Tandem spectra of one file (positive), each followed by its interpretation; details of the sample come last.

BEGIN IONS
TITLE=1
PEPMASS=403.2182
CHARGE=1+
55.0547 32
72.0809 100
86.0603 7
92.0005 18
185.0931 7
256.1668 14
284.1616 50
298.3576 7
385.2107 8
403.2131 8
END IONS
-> C17H31N4O7+; most likely C17H30N4O7 as [M+H]+. No structure assigned. Class: Carboxylic acids and derivatives. Retention time: 2.6 min. Collision energy 53.
Peak formulas, by exact mass: m/z 55.0547 C4H7+; m/z 72.0809 C4H10N+; m/z 86.0603 C4H8NO+; m/z 92.0005 C4N2O+•; m/z 185.0931 C8H13N2O3+; m/z 284.1616 C13H22N3O4+

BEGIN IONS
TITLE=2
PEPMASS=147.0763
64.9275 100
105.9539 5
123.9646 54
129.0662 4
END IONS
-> The ion is C5H11N2O3+. Some main peaks are unassigned, so the spectrum may be mixed. The spectrum may be mixed. Retention time: 2.6 min. Collision energy 53.

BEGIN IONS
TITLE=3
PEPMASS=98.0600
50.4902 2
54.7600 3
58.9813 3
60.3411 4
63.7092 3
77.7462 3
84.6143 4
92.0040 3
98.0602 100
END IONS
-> The ion is C5H8NO+. This scan alone may not settle the call. Retention time: 2.6 min. Collision energy 53.

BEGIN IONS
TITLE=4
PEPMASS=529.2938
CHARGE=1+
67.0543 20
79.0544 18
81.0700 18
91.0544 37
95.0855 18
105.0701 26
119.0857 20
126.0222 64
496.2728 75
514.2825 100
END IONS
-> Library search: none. Tentative formulas, best first: C26H45N2O7S+ (93% of fragment height). If C26H45N2O7S+: fragment formulas: 126.0222 C2H8NO3S+, 119.0857 C9H11+, 105.0701 C8H9+, 95.0855 C7H11+, 91.0544 C7H7+, 81.0700 C6H9+, 79.0544 C6H7+, 67.0543 C5H7+. Retention time: 2.6 min. Collision energy 53.

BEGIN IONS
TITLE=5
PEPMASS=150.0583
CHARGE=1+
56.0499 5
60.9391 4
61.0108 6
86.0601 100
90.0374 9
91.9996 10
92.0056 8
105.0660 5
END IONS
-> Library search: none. Formula: undetermined. By mass alone: 86.0601 C4H8NO+. Retention time: 2.6 min. Collision energy 53.

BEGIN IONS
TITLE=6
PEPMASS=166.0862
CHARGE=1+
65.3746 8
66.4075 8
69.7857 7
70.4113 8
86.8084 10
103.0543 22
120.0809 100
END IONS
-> Likely Phenylalanine, NC(Cc1ccccc1)C(=O)O (C9H11NO2, [M+H]+). Class: Carboxylic acids and derivatives. This scan alone may not settle the call. Retention time: 2.6 min. Collision energy 53.
Peak formulas, by exact mass: m/z 103.0543 C8H7+ loss of CH5NO2; m/z 120.0809 C8H10N+ phenylalanine immonium
Chance of each structure for C9H11NO2 [M+H]+: Phenylalanine, NC(Cc1ccccc1)C(=O)O 0.89; something else 0.11

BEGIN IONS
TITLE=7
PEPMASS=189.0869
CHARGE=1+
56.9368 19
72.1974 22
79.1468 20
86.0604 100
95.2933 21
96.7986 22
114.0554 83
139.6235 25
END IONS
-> C7H13N2O4+; most likely C7H12N2O4 as [M+H]+. No structure assigned. Class: Carboxylic acids and derivatives. Retention time: 2.6 min. Collision energy 53.
Peak formulas, by exact mass: m/z 86.0604 C4H8NO+; m/z 114.0554 C5H8NO2+ loss of C2H5NO2
Chance of each structure for C7H12N2O4 [M+H]+: 2-[[2-[acetyl(methyl)amino]acetyl]amino]acetic acid, CC(=O)N(C)CC(=O)NCC(=O)O 0.27; glycyl-hydroxyproline, NCC(=O)N1CC(O)CC1C(=O)O 0.05; something else 0.68

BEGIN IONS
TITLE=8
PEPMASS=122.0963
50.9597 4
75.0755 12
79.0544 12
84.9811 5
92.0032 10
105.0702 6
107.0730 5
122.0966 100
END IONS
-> C8H12N+; most likely C8H11N as [M+H]+. No structure assigned. Retention time: 2.6 min. Collision energy 53.

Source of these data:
Instrument: Thermo Q Exactive Orbitrap
Sample metadata: run type: pooled QC; material: Duodenum; chromatography: HILIC; Merck SeQuant ZIC-HILIC (150 x 2.1 mm, 5 µm)
Data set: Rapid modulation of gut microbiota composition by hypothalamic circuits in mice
